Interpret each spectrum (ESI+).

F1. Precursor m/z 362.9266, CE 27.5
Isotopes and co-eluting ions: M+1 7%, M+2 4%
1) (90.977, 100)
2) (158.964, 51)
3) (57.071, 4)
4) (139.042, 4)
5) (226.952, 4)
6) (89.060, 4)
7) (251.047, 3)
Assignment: Probably not a sample metabolite as such: salt cluster ion, C5H5O10Na6+. (p = 0.94). Observed at 24.6 min.

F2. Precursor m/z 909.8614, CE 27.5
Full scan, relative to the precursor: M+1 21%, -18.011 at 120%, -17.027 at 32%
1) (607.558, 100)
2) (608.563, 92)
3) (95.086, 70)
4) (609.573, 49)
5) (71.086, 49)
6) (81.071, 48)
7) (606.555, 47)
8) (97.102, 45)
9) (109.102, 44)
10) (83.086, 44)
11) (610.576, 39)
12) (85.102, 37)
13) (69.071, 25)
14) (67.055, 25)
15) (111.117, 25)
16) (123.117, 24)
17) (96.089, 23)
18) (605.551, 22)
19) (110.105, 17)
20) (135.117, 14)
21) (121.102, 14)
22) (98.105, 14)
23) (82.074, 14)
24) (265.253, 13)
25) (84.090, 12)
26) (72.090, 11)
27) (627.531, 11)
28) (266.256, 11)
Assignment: Ion formula probably C56H113N2O6+. This ion alone may not settle the call. (p = 0.89). Observed at 24.3 min.

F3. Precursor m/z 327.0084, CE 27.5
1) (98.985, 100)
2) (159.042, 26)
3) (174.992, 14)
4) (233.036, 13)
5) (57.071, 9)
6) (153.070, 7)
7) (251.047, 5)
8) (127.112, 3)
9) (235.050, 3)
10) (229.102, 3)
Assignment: Ion formula probably C9H19Cl3O4P+. Class: Organic phosphoric acids and derivatives. (p = 0.88) The spectrum may be mixed. Observed at 24.6 min.
Possible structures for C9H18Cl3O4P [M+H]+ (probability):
  Tris(1-chloro-2-propyl)phosphate, CC(CCl)OP(=O)(OC(C)CCl)OC(C)CCl: 0.30
  Tris(2-chloropropyl) phosphate, CC(Cl)COP(=O)(OCC(C)Cl)OCC(C)Cl: 0.04
  other: 0.66

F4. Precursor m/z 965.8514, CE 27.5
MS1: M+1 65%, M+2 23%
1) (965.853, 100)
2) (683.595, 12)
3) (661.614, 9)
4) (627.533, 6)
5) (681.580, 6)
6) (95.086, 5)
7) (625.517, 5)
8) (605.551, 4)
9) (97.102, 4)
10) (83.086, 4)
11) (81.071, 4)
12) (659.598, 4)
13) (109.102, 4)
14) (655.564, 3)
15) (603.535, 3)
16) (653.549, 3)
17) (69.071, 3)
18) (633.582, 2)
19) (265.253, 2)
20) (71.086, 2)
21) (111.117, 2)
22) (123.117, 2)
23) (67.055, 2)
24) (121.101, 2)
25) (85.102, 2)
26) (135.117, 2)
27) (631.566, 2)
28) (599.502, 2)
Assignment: Fragment formulas: 627.533 C39H72NaO4+, 625.517 C39H70NaO4+, 97.102 C7H13+, 95.086 C7H11+. Ion formula C61H114NaO6+; adduct and structure open. Class: Glycerolipids. (p = 0.91). Observed at 24.4 min.

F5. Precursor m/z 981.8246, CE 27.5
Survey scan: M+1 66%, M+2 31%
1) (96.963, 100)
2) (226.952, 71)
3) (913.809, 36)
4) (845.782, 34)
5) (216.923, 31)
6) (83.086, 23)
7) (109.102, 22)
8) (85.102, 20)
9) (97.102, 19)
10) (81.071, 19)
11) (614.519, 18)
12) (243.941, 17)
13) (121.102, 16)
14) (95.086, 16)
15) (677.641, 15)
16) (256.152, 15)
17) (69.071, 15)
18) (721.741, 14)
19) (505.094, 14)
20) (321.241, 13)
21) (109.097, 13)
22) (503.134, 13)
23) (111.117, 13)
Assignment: Ion formula C61H114KO6+; adduct and structure open. This ion alone may not settle the call. Observed at 24.6 min.

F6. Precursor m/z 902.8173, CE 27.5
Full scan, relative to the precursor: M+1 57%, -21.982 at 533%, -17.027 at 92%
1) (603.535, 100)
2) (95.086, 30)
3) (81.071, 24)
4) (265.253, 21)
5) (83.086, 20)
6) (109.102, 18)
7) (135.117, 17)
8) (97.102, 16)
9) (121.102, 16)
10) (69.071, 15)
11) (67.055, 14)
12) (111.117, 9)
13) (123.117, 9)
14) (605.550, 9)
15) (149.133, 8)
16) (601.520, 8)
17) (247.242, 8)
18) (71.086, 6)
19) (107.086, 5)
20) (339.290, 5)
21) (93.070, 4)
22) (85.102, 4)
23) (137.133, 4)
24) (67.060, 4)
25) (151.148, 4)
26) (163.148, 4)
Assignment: Ion formula probably C55H109NNaO6+. This ion alone may not settle the call. (p = 0.87). Observed at 24.5 min.

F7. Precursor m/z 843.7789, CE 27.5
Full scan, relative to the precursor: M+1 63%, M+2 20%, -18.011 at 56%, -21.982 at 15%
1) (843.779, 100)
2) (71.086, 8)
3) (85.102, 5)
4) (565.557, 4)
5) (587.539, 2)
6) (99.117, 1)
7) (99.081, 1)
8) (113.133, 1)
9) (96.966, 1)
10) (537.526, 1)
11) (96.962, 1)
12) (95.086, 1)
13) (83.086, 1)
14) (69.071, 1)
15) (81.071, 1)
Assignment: Fragments: 587.539 C37H72NaO3+, 565.557 C37H73O3+, 99.117 C7H15+, 99.081 C6H11O+, 85.102 C6H13+, 71.086 C5H11+. C53H104NaO5+; most likely C53H104O5 as [M+Na]+. No structure assigned. Class: Glycerolipids. (p = 0.86). Observed at 24.5 min.

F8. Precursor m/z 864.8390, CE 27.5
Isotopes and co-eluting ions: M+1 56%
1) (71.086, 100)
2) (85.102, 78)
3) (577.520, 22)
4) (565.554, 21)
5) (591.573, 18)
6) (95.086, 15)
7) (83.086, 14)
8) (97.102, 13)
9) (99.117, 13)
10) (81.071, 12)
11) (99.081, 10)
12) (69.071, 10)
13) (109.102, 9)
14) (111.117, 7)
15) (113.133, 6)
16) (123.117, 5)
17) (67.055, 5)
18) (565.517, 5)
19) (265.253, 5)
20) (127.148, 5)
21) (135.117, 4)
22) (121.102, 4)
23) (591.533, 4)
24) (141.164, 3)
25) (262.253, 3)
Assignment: Peaks explained: 591.573 C39H75O3+, 85.102 C6H13+, 71.086 C5H11+. Ion formula probably C55H110NO5+. Observed at 24.5 min.

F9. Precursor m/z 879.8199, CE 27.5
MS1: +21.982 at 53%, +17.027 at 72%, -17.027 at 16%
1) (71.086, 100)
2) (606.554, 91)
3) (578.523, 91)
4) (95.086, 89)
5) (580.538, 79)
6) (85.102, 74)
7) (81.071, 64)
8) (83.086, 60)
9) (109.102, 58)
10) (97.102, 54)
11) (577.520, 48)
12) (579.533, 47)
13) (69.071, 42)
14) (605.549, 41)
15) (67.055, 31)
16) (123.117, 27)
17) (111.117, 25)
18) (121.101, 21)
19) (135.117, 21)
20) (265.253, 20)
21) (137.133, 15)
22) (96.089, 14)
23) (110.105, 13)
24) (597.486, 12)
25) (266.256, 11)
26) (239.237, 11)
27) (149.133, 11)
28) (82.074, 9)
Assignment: Low-mass fragments fit 109.102 C8H13+, 97.102 C7H13+, 95.086 C7H11+, 85.102 C6H13+, 83.086 C6H11+, 81.071 C6H9+, 71.086 C5H11+, 69.071 C5H9+. No formula scored well. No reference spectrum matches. Observed at 24.6 min.

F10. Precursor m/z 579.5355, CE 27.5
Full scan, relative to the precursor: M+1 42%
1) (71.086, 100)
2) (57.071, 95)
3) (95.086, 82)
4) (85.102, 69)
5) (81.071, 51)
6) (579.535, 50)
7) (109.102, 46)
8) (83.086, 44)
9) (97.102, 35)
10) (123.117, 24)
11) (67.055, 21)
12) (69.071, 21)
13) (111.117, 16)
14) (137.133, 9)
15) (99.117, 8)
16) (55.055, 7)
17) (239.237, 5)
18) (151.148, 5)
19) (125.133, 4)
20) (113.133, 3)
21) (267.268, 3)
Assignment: C37H71O4+; most likely C37H72O5 as [M+H-H2O]+. No structure assigned. Class: Glycerolipids. (p = 0.86). Observed at 24.3 min.

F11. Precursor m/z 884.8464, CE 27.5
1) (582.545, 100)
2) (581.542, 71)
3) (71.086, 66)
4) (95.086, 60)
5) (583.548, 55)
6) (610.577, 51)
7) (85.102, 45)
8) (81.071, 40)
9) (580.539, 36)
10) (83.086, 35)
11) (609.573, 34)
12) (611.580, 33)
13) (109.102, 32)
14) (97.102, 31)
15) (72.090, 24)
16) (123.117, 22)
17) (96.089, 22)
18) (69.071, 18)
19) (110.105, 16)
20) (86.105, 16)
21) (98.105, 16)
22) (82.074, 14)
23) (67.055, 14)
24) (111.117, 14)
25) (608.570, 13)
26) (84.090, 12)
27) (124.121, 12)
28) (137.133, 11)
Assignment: Low-mass fragments fit 109.102 C8H13+, 97.102 C7H13+, 95.086 C7H11+, 85.102 C6H13+, 83.086 C6H11+, 81.071 C6H9+, 71.086 C5H11+, 69.071 C5H9+. No formula scored well. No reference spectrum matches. Observed at 24.3 min.

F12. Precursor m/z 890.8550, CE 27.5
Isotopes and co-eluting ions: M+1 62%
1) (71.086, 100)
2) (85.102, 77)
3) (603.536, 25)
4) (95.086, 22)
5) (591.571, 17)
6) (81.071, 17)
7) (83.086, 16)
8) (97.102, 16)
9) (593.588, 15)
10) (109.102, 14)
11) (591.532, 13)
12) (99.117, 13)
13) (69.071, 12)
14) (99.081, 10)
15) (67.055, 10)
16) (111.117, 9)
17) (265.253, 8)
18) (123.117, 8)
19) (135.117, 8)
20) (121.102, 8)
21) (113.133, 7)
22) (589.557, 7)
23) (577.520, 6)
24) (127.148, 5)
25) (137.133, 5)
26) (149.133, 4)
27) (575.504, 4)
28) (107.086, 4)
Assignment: Assigned ions: 85.102 C6H13+, 71.086 C5H11+. Ion formula probably C57H112NO5+. Observed at 24.5 min.

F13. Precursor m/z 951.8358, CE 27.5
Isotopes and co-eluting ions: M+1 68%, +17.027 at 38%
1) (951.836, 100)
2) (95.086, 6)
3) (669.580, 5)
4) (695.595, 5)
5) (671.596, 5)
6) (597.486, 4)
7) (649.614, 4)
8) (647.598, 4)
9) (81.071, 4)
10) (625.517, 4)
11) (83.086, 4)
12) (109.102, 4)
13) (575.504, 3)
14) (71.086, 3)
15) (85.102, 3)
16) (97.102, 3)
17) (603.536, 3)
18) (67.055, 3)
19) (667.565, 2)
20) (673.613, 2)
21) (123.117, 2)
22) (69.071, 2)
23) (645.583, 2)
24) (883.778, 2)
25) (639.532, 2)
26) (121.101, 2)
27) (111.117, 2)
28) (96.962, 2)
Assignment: Mass differences fit C5H8 to 883.778. Fragments: 669.580 C42H78NaO4+, 95.086 C7H11+. C60H112NaO6+; most likely C60H112O6 as [M+Na]+. No structure assigned. Class: Glycerolipids. (p = 0.85). Observed at 24.4 min.

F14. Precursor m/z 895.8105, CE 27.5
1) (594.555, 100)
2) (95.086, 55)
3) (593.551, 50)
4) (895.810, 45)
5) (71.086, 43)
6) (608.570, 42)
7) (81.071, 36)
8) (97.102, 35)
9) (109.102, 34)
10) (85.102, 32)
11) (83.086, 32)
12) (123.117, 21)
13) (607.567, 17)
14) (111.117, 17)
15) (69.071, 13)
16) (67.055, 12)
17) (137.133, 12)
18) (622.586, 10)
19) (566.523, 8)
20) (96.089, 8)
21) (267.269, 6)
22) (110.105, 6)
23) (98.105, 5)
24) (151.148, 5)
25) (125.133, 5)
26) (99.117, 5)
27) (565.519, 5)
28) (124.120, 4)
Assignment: Ion formula probably C57H108NaO5+. This ion alone may not settle the call. (p = 0.87) The spectrum may be mixed. Observed at 24.4 min.

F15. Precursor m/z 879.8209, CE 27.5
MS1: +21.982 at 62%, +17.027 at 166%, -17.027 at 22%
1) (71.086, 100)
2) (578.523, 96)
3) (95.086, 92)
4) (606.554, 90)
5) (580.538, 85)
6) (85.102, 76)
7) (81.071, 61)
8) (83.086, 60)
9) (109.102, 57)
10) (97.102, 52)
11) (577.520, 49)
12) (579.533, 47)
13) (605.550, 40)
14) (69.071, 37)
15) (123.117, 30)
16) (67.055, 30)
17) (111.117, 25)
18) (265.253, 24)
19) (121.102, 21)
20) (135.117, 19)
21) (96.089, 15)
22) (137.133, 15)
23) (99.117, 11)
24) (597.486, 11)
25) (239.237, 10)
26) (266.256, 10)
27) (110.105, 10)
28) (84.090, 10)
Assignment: Low-mass fragments fit 109.102 C8H13+, 97.102 C7H13+, 95.086 C7H11+, 85.102 C6H13+, 83.086 C6H11+, 81.071 C6H9+, 71.086 C5H11+, 69.071 C5H9+. No formula scored well. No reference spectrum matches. Observed at 24.4 min.

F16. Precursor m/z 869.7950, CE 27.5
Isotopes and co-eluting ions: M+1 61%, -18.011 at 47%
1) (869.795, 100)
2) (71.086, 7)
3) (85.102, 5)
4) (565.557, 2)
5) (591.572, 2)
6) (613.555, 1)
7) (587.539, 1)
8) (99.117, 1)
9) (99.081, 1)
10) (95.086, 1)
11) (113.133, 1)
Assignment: Fragment formulas: 613.555 C39H74NaO3+, 565.557 C37H73O3+, 85.102 C6H13+, 71.086 C5H11+. Ion formula probably C55H106NaO5+. Observed at 24.4 min.

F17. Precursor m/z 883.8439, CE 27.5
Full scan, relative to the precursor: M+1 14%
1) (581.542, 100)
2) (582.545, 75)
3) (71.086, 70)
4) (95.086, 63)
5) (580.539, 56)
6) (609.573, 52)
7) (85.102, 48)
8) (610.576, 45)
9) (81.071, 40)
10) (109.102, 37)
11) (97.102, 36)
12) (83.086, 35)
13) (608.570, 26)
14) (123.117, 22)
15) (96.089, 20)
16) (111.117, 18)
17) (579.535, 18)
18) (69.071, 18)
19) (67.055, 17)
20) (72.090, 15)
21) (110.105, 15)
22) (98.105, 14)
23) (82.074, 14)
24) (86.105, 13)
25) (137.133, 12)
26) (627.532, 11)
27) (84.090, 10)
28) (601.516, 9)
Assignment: Low-mass fragments fit 111.117 C8H15+, 109.102 C8H13+, 97.102 C7H13+, 95.086 C7H11+, 85.102 C6H13+, 83.086 C6H11+, 81.071 C6H9+, 71.086 C5H11+. No formula scored well. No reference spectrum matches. Observed at 24.4 min.

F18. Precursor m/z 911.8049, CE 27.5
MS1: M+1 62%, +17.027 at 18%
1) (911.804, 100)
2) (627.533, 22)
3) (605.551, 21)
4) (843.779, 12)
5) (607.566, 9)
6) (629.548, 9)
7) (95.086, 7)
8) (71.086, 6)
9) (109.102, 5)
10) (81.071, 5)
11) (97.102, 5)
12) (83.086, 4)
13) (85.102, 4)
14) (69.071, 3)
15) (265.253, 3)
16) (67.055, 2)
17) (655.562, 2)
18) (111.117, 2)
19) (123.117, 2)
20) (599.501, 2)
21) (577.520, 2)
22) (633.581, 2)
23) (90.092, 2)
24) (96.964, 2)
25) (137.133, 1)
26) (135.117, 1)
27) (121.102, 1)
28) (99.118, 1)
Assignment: Fragment formulas: 843.779 C53H104NaO5+, 627.533 C39H72NaO4+, 607.566 C37H76NaO4+. Ion formula probably C57H108NaO6+. Class: Glycerolipids. (p = 0.59). Observed at 24.5 min.

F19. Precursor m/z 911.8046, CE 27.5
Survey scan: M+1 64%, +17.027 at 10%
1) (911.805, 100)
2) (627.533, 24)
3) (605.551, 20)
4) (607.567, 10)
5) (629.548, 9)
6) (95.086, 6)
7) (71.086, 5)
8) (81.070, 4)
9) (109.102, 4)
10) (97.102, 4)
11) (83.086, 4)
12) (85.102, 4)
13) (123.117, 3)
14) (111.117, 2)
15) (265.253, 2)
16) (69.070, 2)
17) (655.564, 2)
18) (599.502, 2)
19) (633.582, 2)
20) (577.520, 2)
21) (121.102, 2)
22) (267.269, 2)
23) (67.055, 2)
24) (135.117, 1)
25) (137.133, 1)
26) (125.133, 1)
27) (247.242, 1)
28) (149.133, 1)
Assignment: Assigned ions: 627.533 C39H72NaO4+, 95.086 C7H11+, 81.070 C6H9+, 71.086 C5H11+. C57H108NaO6+; most likely C57H108O6 as [M+Na]+. No structure assigned. Class: Glycerolipids. (p = 0.82). Observed at 24.3 min.

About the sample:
Organism or sample type: Homo sapiens
Acquired on: Thermo Q Exactive Orbitrap
Clinical group: healthy
Material: adipose tissue
Extract: hexane phase (neutral lipids)
Sample metadata: chromatography: Reversed phase; Thermo Accucore C18 (150 x 2.1mm,2.6um); extraction phase: HEX; sample source: Abdominal WAT
Dataset: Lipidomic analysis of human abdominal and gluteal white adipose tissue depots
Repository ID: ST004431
